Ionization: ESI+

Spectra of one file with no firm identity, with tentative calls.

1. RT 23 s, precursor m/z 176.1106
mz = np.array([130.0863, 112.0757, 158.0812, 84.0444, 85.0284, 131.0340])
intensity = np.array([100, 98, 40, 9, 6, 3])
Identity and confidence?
Formula: undetermined. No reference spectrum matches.

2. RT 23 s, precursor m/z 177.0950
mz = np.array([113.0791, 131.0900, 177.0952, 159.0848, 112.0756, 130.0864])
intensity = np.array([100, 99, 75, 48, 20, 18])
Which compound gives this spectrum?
Ion formula C7H14NO4+; adduct and structure open. What was isolated is the M+1 isotope of that ion.

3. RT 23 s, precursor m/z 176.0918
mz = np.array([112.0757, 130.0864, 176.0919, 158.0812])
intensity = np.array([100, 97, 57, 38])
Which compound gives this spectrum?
[M+H]+ of C7H13NO4; best candidate, uncertain: 2-aminoheptanedioic acid, NC(CCCCC(=O)O)C(=O)O. Class: Carboxylic acids and derivatives. Estimated probability 0.63.
Ranked candidates for C7H13NO4 [M+H]+: 63% 2-aminoheptanedioic acid, NC(CCCCC(=O)O)C(=O)O; 37% other
Annotated peaks: 112.0757 C6H10NO+; 130.0864 C6H12NO2+; 158.0812 C7H12NO3+; 176.0919 C7H14NO4+ precursor

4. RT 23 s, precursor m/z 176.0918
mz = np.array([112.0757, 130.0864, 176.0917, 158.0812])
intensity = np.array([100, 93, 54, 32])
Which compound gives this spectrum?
[M+H]+ of C7H13NO4; best candidate, uncertain: 2-aminoheptanedioic acid, NC(CCCCC(=O)O)C(=O)O. Class: Carboxylic acids and derivatives. Estimated probability 0.63.
Ranked candidates for C7H13NO4 [M+H]+: 63% 2-aminoheptanedioic acid, NC(CCCCC(=O)O)C(=O)O; 37% other
Annotated peaks: 112.0757 C6H10NO+; 130.0864 C6H12NO2+; 158.0812 C7H12NO3+; 176.0917 C7H14NO4+ precursor

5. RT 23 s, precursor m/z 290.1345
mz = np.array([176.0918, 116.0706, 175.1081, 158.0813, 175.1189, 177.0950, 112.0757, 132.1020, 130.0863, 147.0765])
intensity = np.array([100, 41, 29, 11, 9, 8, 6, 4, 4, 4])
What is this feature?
Ion formula probably C11H20N3O6+. Estimated probability 0.67.
Annotated peaks: 112.0757 C6H10NO+; 116.0706 C5H10NO2+; 130.0863 C6H12NO2+; 132.1020 C6H14NO2+; 158.0813 C7H12NO3+; 175.1081 C7H15N2O3+; 176.0918 C7H14NO4+

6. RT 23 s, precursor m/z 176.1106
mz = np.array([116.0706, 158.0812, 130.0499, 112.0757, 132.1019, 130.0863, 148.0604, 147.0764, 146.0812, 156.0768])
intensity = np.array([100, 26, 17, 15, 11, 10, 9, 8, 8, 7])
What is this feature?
Formula: undetermined. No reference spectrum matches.

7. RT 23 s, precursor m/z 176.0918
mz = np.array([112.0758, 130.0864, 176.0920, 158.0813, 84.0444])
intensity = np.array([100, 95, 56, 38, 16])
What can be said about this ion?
[M+H]+ of C7H13NO4; best candidate, uncertain: 2-(ethylamino)pentanedioic acid, CCNC(CCC(=O)O)C(=O)O. Class: Carboxylic acids and derivatives. Estimated probability 0.55.
Ranked candidates for C7H13NO4 [M+H]+: 55% 2-(ethylamino)pentanedioic acid, CCNC(CCC(=O)O)C(=O)O; 45% other
Annotated peaks: 84.0444 C4H6NO+; 112.0758 C6H10NO+; 130.0864 C6H12NO2+; 158.0813 C7H12NO3+; 176.0920 C7H14NO4+ precursor

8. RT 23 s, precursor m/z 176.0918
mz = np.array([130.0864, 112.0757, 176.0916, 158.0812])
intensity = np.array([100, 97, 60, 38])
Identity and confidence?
[M+H]+ of C7H13NO4; best candidate, uncertain: 2-aminoheptanedioic acid, NC(CCCCC(=O)O)C(=O)O. Class: Carboxylic acids and derivatives. Estimated probability 0.63.
Ranked candidates for C7H13NO4 [M+H]+: 63% 2-aminoheptanedioic acid, NC(CCCCC(=O)O)C(=O)O; 37% other
Annotated peaks: 112.0757 C6H10NO+; 130.0864 C6H12NO2+; 158.0812 C7H12NO3+; 176.0916 C7H14NO4+ precursor
